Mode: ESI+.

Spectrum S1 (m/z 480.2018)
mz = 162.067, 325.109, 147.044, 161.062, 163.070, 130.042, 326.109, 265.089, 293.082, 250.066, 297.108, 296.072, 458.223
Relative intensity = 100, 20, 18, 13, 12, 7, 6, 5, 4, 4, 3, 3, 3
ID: Ion formula probably C27H30NO7+. Confidence 0.76. tR 255 s.
Peak formulas, by exact mass: m/z 147.044 C9H7O2+ | m/z 162.067 C10H10O2+• | m/z 293.082 C18H13O4+ | m/z 325.109 C19H17O5+

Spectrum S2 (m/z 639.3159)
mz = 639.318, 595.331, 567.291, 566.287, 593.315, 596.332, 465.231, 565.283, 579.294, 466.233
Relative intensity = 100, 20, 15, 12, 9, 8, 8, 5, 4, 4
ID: Ion formula probably C37H43N4O6+. Confidence 0.51. tR 500 s.
Peak formulas, by exact mass: m/z 565.283 C34H37N4O4+ (loss of C3H6O2) | m/z 566.287 C36H40NO5+ (loss of CH3N3O) | m/z 579.294 C35H39N4O4+ (loss of C2H4O2) | m/z 593.315 C36H41N4O4+ (loss of CH2O2) | m/z 595.331 C36H43N4O4+ (loss of CO2) | m/z 639.318 C37H43N4O6+ precursor

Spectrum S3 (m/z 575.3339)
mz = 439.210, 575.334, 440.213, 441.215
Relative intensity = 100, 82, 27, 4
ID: Ion formula probably C34H48NaO6+. Confidence 0.76. tR 533 s.

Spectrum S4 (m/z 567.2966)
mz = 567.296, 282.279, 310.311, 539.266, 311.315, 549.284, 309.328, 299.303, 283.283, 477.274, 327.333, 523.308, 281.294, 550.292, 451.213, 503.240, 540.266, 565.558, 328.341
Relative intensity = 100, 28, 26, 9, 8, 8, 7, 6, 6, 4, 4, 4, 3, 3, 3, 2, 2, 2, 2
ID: Precursor loses H2O to 549.284, C2H4 to 539.266, CO2 to 523.308. tR 555 s.

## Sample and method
Source given for the study: food metagenome
Acquired on: maXis
Study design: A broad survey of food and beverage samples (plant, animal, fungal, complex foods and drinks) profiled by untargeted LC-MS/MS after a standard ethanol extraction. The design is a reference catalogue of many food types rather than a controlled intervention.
Setting: solid material, frozen
Food category: food_source_plant
Method: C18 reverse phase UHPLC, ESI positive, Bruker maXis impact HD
Extract: ethanol-water (19:1)
Material: Betel_nut_dried
Project: GFOP - Food - Beverage - Data set 1
